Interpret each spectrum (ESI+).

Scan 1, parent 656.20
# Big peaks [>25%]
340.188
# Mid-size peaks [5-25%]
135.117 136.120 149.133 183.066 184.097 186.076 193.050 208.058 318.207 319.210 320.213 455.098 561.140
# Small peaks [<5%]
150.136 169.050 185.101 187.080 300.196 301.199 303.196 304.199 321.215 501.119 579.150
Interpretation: No confident match or formula. Retention 2323 s.

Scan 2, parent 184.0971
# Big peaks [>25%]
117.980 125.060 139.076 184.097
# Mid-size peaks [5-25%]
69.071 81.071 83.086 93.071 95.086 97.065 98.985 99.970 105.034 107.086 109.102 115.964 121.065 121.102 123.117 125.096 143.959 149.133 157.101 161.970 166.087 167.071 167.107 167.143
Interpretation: Small ions: 125.096 C8H13O+, 125.060 C7H9O2+, 121.102 C9H13+, 121.065 C8H9O+, 109.102 C8H13+, 107.086 C8H11+, 97.065 C6H9O+, 95.086 C7H11+, 93.071 C7H9+, 83.086 C6H11+, 81.071 C6H9+, 69.071 C5H9+. Retention 2325 s.

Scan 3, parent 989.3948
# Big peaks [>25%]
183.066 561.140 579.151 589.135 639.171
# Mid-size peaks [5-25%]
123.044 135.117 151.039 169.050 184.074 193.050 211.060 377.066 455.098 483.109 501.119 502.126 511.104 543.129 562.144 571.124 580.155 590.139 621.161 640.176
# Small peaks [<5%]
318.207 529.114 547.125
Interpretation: Small ions: 123.044 C7H7O2+. Retention 2326 s.

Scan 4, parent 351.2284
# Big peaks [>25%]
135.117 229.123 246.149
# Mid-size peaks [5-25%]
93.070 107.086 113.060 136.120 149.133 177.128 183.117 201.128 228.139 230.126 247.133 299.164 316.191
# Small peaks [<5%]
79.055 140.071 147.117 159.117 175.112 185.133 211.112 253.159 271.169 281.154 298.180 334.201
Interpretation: Small ions: 113.060 C6H9O2+, 107.086 C8H11+, 93.070 C7H9+. Retention 2326 s.

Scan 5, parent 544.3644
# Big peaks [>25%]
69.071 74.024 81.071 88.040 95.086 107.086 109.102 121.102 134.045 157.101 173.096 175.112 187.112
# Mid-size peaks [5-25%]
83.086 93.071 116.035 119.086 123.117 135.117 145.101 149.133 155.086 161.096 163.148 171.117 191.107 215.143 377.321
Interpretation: Small ions: 171.117 C13H15+, 163.148 C12H19+, 157.101 C12H13+, 155.086 C12H11+, 145.101 C11H13+, 123.117 C9H15+, 121.102 C9H13+, 119.086 C9H11+, 116.035 C4H6NO3+, 109.102 C8H13+, 107.086 C8H11+, 95.086 C7H11+, 93.071 C7H9+, 88.040 C3H6NO2+, 83.086 C6H11+, 81.071 C6H9+, 74.024 C2H4NO2+, 69.071 C5H9+. Retention 2327 s.

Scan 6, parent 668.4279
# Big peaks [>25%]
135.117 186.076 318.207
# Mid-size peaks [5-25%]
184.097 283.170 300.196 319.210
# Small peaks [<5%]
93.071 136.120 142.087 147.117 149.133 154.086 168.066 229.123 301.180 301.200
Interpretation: Unknown. Retention 2327 s.

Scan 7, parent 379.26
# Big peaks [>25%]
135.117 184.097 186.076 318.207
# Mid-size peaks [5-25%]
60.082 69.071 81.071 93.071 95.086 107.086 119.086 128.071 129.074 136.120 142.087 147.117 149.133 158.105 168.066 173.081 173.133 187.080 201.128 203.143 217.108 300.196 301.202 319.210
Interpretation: Small ions: 173.133 C13H17+, 147.117 C11H15+, 142.087 C7H12NO2+, 128.071 C6H10NO2+, 119.086 C9H11+, 107.086 C8H11+, 95.086 C7H11+, 93.071 C7H9+, 81.071 C6H9+, 69.071 C5H9+, 60.082 C3H10N+. Retention 2328 s.

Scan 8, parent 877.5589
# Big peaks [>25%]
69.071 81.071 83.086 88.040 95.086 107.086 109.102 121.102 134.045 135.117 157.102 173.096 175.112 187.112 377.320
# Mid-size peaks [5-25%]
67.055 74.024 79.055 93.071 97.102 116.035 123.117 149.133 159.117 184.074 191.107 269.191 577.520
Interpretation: Small ions: 159.117 C12H15+, 157.102 C12H13+, 123.117 C9H15+, 121.102 C9H13+, 116.035 C4H6NO3+, 109.102 C8H13+, 107.086 C8H11+, 97.102 C7H13+, 95.086 C7H11+, 93.071 C7H9+, 88.040 C3H6NO2+, 83.086 C6H11+, 81.071 C6H9+, 79.055 C6H7+, 74.024 C2H4NO2+, 69.071 C5H9+, 67.055 C5H7+. Retention 2329 s.

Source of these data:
Sample origin: Aspergillus aculeatus
Mass spectrometer: Q Exactive
Dataset: FAC-MS A terreus
MassIVE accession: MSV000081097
